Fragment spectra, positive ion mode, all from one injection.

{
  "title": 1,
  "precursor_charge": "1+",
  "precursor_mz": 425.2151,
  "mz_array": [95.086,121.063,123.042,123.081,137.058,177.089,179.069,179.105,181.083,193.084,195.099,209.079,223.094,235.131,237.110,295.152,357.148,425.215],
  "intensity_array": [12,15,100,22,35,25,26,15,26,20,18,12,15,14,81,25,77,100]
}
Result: Ion C20H34NaO8+, likely [M+Na]+ of C20H34O8; structure open. Confidence 0.71. Retention 591 s.
Peak assignments: 95.086 C7H11+; 121.063 C6H10NaO+; 123.042 C5H8NaO2+; 137.058 C6H10NaO2+; 177.089 C9H14NaO2+; 179.069 C8H12NaO3+; 179.105 C9H16NaO2+; 181.083 C8H14NaO3+; 193.084 C9H14NaO3+; 195.099 C9H16NaO3+; 209.079 C9H14NaO4+; 223.094 C10H16NaO4+; 235.131 C12H20NaO3+; 237.110 C11H18NaO4+; 295.152 C14H24NaO5+; 425.215 precursor

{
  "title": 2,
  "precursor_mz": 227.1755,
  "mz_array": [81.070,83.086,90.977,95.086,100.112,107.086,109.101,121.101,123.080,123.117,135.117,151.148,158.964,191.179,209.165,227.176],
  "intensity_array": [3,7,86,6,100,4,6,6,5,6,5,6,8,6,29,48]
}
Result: Tentatively 1,8-diazacyclotetradecane-2,7-dione, O=C1CCCCC(=O)NCCCCCCN1 (C12H22N2O2, [M+H]+). This scan alone may not settle the call. Confidence 0.59. Retention 593 s.
Peak assignments: 83.086 C6H11+; 95.086 C7H11+; 100.112 C6H14N+; 107.086 C8H11+; 109.101 C8H13+; 121.101 C9H13+; 123.117 C9H15+; 135.117 C10H15+ (loss of C2H8N2O2); 151.148 C11H19+ (loss of CH4N2O2); 209.165 C12H21N2O+ (loss of H2O); 227.176 precursor
Candidates for C12H22N2O2 [M+H]+, with the chance of each: 1,8-diazacyclotetradecane-2,7-dione, O=C1CCCCC(=O)NCCCCCCN1 0.59; something else 0.41

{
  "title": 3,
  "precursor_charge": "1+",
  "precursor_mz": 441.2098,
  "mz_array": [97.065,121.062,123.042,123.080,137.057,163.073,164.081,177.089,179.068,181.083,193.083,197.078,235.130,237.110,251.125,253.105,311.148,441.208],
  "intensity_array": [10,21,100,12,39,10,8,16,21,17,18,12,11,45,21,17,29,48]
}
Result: Ion C20H34NaO9+, likely [M+Na]+ of C20H34O9; structure open. Confidence 0.86. Retention 593 s.
Peak assignments: 97.065 C6H9O+; 121.062 C6H10NaO+; 123.042 C5H8NaO2+; 137.057 C6H10NaO2+; 163.073 C8H12NaO2+; 177.089 C9H14NaO2+; 179.068 C8H12NaO3+; 181.083 C8H14NaO3+; 193.083 C9H14NaO3+; 197.078 C8H14NaO4+; 235.130 C12H20NaO3+; 237.110 C11H18NaO4+; 251.125 C12H20NaO4+; 253.105 C11H18NaO5+; 311.148 C14H24NaO6+; 441.208 precursor

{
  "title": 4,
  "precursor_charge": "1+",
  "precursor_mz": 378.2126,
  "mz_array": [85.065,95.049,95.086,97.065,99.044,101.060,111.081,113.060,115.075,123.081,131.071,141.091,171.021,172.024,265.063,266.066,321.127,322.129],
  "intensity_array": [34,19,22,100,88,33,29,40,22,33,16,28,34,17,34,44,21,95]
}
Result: Ion C17H32NO8+, likely [M+NH4]+ of C17H28O8; structure open. This scan alone may not settle the call. Confidence 0.77. Retention 592 s.
Peak assignments: 85.065 C5H9O+; 95.049 C6H7O+; 95.086 C7H11+; 97.065 C6H9O+; 99.044 C5H7O2+; 101.060 C5H9O2+; 111.081 C7H11O+; 113.060 C6H9O2+; 115.075 C6H11O2+; 131.071 C6H11O3+; 141.091 C8H13O2+
Candidates for C17H28O8 [M+NH4]+, with the chance of each: C(OCC(COCC1CO1)(COCC1CO1)COCC1CO1)C1CO1 0.38; O=CCCOCC(COCCC=O)(COCCC=O)COCCC=O 0.03; something else 0.59

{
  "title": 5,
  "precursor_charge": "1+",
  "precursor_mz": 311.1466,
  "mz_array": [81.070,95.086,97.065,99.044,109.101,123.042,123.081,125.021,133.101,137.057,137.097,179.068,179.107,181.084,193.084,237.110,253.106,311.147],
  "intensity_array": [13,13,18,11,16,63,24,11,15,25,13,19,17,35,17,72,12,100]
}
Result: Ion C14H24NaO6+, likely [M+Na]+ of C14H24O6; structure open. Confidence 0.82. Retention 593 s.
Peak assignments: 81.070 C6H9+; 95.086 C7H11+; 97.065 C6H9O+; 99.044 C5H7O2+; 109.101 C8H13+; 123.042 C5H8NaO2+; 125.021 C4H6NaO3+; 133.101 C10H13+; 137.057 C6H10NaO2+; 137.097 C9H13O+; 179.068 C8H12NaO3+; 179.107 C11H15O2+; 181.084 C8H14NaO3+; 193.084 C9H14NaO3+; 237.110 C11H18NaO4+ (loss of C3H6O2); 253.106 C11H18NaO5+ (loss of C3H6O); 311.147 precursor

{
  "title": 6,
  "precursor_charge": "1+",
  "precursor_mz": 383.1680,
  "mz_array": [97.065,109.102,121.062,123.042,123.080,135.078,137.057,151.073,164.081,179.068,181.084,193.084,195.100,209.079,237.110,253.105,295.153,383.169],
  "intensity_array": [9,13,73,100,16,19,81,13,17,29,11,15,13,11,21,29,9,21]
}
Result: Ion C17H28NaO8+, likely [M+Na]+ of C17H28O8; structure open. Confidence 0.82. Retention 593 s.
Peak assignments: 97.065 C6H9O+; 109.102 C8H13+; 121.062 C6H10NaO+; 123.042 C5H8NaO2+; 135.078 C7H12NaO+; 137.057 C6H10NaO2+; 151.073 C7H12NaO2+; 179.068 C8H12NaO3+; 181.084 C8H14NaO3+; 193.084 C9H14NaO3+; 195.100 C9H16NaO3+; 209.079 C9H14NaO4+; 237.110 C11H18NaO4+; 253.105 C11H18NaO5+; 295.153 C14H24NaO5+ (loss of C3H4O3); 383.169 precursor

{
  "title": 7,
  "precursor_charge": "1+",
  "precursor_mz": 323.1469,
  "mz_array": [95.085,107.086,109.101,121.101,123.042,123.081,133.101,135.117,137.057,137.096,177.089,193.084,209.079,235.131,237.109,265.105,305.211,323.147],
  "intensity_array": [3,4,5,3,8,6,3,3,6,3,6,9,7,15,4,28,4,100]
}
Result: Ion C15H24NaO6+, likely [M+Na]+ of C15H24O6; structure open. Confidence 0.84. Retention 588 s.
Peak assignments: 95.085 C7H11+; 107.086 C8H11+; 109.101 C8H13+; 121.101 C9H13+; 123.042 C5H8NaO2+; 133.101 C10H13+; 135.117 C10H15+; 137.057 C6H10NaO2+; 137.096 C9H13O+; 177.089 C9H14NaO2+; 193.084 C9H14NaO3+; 209.079 C9H14NaO4+; 235.131 C12H20NaO3+ (loss of C3H4O3); 237.109 C11H18NaO4+ (loss of C4H6O2); 265.105 C12H18NaO5+ (loss of C3H6O); 323.147 precursor

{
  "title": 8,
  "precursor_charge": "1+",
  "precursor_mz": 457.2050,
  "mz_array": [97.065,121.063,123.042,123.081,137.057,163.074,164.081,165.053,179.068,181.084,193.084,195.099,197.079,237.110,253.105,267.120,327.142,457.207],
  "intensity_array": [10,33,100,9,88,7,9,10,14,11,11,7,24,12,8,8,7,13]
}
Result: Ion C20H34NaO10+, likely [M+Na]+ of C20H34O10; structure open. Confidence 0.87. Retention 588 s.
Peak assignments: 97.065 C6H9O+; 121.063 C6H10NaO+; 123.042 C5H8NaO2+; 137.057 C6H10NaO2+; 163.074 C8H12NaO2+; 165.053 C7H10NaO3+; 179.068 C8H12NaO3+; 181.084 C8H14NaO3+; 193.084 C9H14NaO3+; 195.099 C9H16NaO3+; 197.079 C8H14NaO4+; 237.110 C11H18NaO4+; 253.105 C11H18NaO5+; 267.120 C12H20NaO5+; 327.142 C14H24NaO7+; 457.207 precursor

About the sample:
Source given for the study: environmental samples
Mass spectrometer: Q Exactive
Study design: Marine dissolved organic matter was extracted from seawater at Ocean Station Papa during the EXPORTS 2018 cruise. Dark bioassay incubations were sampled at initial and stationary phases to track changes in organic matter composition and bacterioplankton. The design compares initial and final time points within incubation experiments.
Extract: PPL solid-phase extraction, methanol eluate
Setting: dark incubation experiment
Material: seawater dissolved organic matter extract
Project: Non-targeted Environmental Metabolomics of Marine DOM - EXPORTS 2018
